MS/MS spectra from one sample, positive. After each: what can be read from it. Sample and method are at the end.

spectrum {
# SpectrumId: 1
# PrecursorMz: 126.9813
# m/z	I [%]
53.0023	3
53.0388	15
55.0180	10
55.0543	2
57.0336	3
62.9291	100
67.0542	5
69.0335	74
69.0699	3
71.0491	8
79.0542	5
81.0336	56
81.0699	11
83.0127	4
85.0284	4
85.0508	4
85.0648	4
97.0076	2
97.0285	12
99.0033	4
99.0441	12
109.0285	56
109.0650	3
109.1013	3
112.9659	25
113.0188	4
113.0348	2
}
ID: Unknown. The spectrum may be mixed. RT = 440 s Collision energy 60.

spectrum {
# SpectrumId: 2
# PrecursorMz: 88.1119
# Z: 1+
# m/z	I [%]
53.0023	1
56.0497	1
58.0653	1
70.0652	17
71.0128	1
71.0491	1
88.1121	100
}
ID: Composition C5H14N+; not identified further. RT = 441 s Collision energy 60.

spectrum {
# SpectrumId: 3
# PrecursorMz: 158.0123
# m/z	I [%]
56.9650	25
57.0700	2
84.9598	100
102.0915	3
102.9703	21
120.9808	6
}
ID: Likely inorganic or metal-containing ion. RT = 441 s Collision energy 60.

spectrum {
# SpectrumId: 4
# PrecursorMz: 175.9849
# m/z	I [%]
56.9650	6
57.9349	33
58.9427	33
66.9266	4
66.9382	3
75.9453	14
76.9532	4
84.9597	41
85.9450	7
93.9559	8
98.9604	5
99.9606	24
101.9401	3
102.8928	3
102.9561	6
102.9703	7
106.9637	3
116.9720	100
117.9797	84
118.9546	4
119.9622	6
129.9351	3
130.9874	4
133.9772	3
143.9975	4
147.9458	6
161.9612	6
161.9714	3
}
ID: Likely inorganic or metal-containing ion. RT = 441 s Collision energy 60.

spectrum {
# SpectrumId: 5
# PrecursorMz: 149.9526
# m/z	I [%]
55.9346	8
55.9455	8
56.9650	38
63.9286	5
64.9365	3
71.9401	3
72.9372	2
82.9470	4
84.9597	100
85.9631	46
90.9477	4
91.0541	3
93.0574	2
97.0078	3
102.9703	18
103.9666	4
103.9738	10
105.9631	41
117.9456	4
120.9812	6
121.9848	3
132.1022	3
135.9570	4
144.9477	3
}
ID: Likely inorganic or metal-containing ion. RT = 441 s Collision energy 60.

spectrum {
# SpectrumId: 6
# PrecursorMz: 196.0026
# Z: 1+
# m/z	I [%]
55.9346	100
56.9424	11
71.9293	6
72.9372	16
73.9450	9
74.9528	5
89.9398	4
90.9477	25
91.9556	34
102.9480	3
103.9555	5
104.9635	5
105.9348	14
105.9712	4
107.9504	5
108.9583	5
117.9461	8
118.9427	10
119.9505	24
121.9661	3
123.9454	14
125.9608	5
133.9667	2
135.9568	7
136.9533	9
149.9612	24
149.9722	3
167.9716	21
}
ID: Likely inorganic or metal-containing ion. RT = 441 s Collision energy 60.

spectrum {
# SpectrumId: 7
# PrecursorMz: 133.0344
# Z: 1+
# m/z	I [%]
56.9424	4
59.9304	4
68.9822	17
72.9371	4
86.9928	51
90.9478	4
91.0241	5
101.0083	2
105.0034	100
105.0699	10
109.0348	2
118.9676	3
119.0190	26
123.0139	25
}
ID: Probably not a sample metabolite as such: magnesium adduct ion, MgC3H9O4+. RT = 442 s Collision energy 60.

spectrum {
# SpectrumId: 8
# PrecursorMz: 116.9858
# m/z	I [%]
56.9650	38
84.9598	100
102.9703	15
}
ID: Likely inorganic or metal-containing ion. RT = 443 s Collision energy 60.

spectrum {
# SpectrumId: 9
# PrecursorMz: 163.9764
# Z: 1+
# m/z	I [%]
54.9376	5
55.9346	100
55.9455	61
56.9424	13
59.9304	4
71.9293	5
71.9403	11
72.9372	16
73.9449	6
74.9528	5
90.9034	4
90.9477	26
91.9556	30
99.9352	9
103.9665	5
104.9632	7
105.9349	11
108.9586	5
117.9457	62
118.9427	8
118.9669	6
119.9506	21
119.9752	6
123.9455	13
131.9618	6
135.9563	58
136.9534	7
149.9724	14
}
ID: Likely inorganic or metal-containing ion. RT = 443 s Collision energy 60.

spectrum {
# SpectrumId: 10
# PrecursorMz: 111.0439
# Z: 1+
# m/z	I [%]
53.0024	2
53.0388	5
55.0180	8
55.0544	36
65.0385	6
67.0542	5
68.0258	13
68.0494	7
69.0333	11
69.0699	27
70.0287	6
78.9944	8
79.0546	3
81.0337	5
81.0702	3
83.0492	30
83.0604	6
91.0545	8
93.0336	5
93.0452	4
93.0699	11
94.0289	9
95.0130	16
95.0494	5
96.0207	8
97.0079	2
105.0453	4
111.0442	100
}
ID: Ion C6H7O2+, likely [M+H]+ of C6H6O2; structure open. The spectrum may be mixed. RT = 443 s Collision energy 60.
Ranked candidates for C6H6O2 [M+H]+: 2-Acetylfuran, CC(=O)c1ccco1, p=0.06; Hydroquinone, Oc1ccc(O)cc1, p=0.06; Resorcinol, Oc1cccc(O)c1, p=0.06; Catechol, Oc1ccccc1O, p=0.04; not listed, p=0.78
Fragment ions: 111.0442 C6H7O2+ (precursor); 96.0207 C5H4O2+•; 95.0130 C5H3O2+ (loss of CH4); 93.0336 C6H5O+ (loss of H2O); 83.0492 C5H7O+ (loss of CO); 81.0337 C5H5O+ (loss of CH2O); 69.0333 C4H5O+ (loss of C2H2O); 67.0542 C5H7+ (loss of CO2); 65.0385 C5H5+ (loss of CH2O2); 55.0544 C4H7+ (loss of C2O2); 55.0180 C3H3O+ (loss of C3H4O); 53.0388 C4H5+ (loss of C2H2O2); 53.0024 C3HO+ (loss of C3H6O)

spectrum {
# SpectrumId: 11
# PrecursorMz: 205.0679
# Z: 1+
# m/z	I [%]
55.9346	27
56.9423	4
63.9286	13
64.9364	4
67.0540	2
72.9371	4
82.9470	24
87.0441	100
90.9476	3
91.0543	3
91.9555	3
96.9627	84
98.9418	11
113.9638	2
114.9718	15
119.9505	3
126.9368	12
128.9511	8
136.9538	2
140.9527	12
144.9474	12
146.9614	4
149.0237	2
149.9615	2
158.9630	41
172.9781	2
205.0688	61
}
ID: Composition C6H14NaO6+; not identified further. This ion alone may not settle the call. Some main peaks are unassigned, so the spectrum may be mixed. RT = 443 s Collision energy 60.

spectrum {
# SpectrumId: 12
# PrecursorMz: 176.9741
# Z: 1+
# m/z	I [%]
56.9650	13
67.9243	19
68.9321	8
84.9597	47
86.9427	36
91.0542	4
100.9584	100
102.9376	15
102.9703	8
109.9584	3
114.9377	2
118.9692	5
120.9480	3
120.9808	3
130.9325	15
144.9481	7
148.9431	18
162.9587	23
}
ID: Likely inorganic or metal-containing ion. RT = 444 s Collision energy 60.

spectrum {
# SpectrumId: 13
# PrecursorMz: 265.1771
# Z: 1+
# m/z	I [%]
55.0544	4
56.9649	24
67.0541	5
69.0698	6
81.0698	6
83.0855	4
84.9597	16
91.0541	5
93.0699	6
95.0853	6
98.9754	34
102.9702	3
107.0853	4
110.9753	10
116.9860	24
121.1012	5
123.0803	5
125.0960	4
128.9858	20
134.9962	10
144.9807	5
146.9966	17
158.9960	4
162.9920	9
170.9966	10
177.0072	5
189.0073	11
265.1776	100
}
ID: Small ions: 125.0960 C8H13O+, 95.0853 C7H11+, 83.0855 C6H11+, 81.0698 C6H9+, 69.0698 C5H9+, 67.0541 C5H7+, 55.0544 C4H7+. RT = 444 s Collision energy 60.

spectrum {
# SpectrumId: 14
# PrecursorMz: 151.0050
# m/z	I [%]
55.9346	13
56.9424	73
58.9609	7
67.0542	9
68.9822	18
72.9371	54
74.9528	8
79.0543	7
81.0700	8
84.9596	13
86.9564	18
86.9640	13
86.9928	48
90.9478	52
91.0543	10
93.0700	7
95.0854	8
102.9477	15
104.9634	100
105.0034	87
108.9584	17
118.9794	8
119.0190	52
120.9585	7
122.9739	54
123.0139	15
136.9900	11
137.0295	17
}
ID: Likely inorganic or metal-containing ion. The spectrum may be mixed. RT = 445 s Collision energy 60.

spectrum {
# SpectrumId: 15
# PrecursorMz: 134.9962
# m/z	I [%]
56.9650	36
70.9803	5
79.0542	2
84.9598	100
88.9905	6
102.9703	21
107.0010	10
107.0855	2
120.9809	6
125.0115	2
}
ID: Probably not a sample metabolite as such: calcium adduct ion, CaC2H7O4+. RT = 445 s Collision energy 60.

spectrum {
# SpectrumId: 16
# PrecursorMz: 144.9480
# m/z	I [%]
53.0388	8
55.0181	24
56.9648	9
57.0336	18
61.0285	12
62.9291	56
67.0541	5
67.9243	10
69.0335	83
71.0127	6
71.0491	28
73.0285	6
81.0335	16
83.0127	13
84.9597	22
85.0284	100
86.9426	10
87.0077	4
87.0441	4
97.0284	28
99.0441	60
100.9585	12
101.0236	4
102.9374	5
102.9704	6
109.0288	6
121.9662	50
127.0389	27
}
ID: Likely inorganic or metal-containing ion. This scan alone may not settle the call. The spectrum may be mixed. RT = 445 s Collision energy 60.

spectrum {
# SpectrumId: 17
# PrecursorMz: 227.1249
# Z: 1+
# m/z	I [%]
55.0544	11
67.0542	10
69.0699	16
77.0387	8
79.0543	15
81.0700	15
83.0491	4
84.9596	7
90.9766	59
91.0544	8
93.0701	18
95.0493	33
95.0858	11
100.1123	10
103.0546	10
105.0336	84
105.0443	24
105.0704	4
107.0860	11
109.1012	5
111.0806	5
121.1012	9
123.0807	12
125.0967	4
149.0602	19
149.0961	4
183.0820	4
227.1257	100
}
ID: Tentative composition C10H20NaO4+. This ion alone may not settle the call. RT = 447 s Collision energy 60.

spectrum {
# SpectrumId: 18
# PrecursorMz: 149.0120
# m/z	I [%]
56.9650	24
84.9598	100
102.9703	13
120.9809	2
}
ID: Probably not a sample metabolite as such: calcium adduct ion, CaC3H9O4+. RT = 448 s Collision energy 60.

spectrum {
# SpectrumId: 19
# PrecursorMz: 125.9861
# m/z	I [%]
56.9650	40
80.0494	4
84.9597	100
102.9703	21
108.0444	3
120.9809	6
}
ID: Probably not a sample metabolite as such: calcium adduct ion, CaC3H4NO2+. RT = 448 s Collision energy 60.

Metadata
MS platform: Thermo Q Exactive Orbitrap
Sample: run type: pooled QC; method: positive mode, data-dependent top5 MS2; material: Plant; chromatography: Reversed phase; ACQUITY UPLC BEH C18 (100 x 2.1mm,1.7um)
Title: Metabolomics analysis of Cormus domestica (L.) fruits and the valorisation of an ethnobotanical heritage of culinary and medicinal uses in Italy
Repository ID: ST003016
